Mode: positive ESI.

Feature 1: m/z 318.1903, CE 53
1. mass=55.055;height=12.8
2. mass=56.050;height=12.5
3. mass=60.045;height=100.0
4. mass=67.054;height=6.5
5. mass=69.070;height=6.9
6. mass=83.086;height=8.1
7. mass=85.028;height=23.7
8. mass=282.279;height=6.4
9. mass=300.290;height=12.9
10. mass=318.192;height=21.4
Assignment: Probably CAR 8:1;O2, C15H27NO6, as [M+H]+. Confidence 0.77. The spectrum may be mixed. RT = 7.4 min.
Peak assignments: 55.055 C4H7+; 56.050 C3H6N+; 60.045 C2H6NO+; 67.054 C5H7+; 69.070 C5H9+; 83.086 C6H11+; 85.028 C4H5O2+; 318.192 precursor

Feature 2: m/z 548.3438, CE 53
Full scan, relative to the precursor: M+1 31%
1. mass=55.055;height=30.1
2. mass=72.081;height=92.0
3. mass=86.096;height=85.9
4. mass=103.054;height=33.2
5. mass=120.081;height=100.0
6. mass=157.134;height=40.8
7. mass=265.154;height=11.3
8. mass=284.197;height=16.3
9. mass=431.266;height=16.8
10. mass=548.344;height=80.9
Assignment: Best ion formula, uncertain: C28H46N5O6+. Confidence 0.80. RT = 7.5 min.
Peak assignments: 55.055 C4H7+; 72.081 C4H10N+; 86.096 C5H12N+; 103.054 C8H7+; 120.081 C8H10N+; 157.134 C8H17N2O+; 265.154 C14H21N2O3+; 284.197 C14H26N3O3+; 431.266 C23H35N4O4+; 548.344 precursor

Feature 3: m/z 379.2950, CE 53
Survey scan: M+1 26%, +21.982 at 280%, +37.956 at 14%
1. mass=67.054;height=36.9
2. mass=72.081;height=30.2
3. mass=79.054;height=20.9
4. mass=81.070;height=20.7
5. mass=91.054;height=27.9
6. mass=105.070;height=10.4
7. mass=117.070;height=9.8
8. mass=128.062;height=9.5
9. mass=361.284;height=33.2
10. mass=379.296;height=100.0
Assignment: Precursor loses H2O to 361.284. Fragments with one fitting formula: 117.070 C9H9+, 105.070 C8H9+, 91.054 C7H7+, 81.070 C6H9+, 79.054 C6H7+, 72.081 C4H10N+, 67.054 C5H7+. Commonly read as 91.054 (benzyl or tropylium), though other structures fit. RT = 8.0 min

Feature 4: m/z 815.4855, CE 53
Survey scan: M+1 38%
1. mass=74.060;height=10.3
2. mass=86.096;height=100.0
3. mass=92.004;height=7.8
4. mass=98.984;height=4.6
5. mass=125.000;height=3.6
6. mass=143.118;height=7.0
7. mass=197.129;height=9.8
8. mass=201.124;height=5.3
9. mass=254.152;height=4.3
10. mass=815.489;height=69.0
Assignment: Fragments with one fitting formula: 143.118 C7H15N2O+, 86.096 C5H12N+, 74.060 C3H8NO+. RT = 8.4 min

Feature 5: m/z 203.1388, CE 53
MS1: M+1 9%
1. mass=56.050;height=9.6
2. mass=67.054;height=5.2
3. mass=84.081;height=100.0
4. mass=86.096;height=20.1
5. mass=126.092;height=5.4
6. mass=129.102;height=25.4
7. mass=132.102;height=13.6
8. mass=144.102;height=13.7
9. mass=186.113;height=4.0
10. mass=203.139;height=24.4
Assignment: Likely N(alpha)-acetyl-lysine methyl ester, COC(=O)C(CCCCN)NC(C)=O (C9H18N2O3, [M+H]+). Likely class: Carboxylic acids and derivatives. Confidence 0.71. RT = 8.6 min.
Peak assignments: 56.050 C3H6N+; 67.054 C5H7+; 84.081 C5H10N+; 86.096 C5H12N+; 126.092 C7H12NO+; 129.102 C6H13N2O+; 132.102 C6H14NO2+; 144.102 C7H14NO2+ from *C(CCCCN)C(=O)OC; 186.113 C9H16NO3+; 203.139 precursor
Candidates for C9H18N2O3 [M+H]+, with the chance of each: 71% N(alpha)-acetyl-lysine methyl ester, COC(=O)C(CCCCN)NC(C)=O; 29% none of these

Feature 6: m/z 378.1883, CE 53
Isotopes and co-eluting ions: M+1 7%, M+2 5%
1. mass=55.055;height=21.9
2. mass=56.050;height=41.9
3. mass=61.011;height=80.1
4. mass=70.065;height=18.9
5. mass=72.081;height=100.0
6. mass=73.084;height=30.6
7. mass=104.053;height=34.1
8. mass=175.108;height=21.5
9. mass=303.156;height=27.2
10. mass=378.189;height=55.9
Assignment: Ion C15H29N4O5S+, likely [M+H]+ of C15H28N4O5S; structure open. What was isolated is the M+1 isotope of that ion. Confidence 0.89. RT = 9.5 min

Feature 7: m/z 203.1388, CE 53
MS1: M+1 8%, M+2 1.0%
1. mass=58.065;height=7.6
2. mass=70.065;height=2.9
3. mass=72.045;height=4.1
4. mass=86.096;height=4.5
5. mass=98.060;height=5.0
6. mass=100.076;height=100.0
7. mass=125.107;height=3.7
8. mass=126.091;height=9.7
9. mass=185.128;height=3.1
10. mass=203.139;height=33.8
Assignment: [M+H]+ of C9H18N2O3; best candidate, uncertain: N-Acetylisoputreanine, CC(=O)NCCCNCCCC(=O)O. Likely class: Carboxylic acids and derivatives. Confidence 0.68. RT = 9.8 min.
Peak assignments: 58.065 C3H8N+; 72.045 C3H6NO+; 86.096 C5H12N+; 98.060 C5H8NO+; 100.076 C5H10NO+; 126.091 C7H12NO+; 203.139 precursor
Candidates for C9H18N2O3 [M+H]+, with the chance of each: 68% N-Acetylisoputreanine, CC(=O)NCCCNCCCC(=O)O; 32% none of these

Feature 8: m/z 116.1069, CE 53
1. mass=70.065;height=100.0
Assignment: The ion is C6H14NO+. This scan alone may not settle the call. Confidence 0.97. The spectrum may be mixed. RT = 10.4 min.
Peak assignments: 70.065 C4H8N+

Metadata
Organism: Mus musculus
Instrument: Thermo Q Exactive Orbitrap
Preparation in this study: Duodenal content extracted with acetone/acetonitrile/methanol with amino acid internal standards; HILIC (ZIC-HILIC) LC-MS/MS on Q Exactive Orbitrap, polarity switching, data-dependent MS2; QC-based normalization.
This injection: time: 4 h after injection; treatment: vehicle (saline); material: duodenum intestinal content; sample source: Intestinal content; chromatography: HILIC; Merck SeQuant ZIC-HILIC (150 x 2.1 mm, 5 µm)
Data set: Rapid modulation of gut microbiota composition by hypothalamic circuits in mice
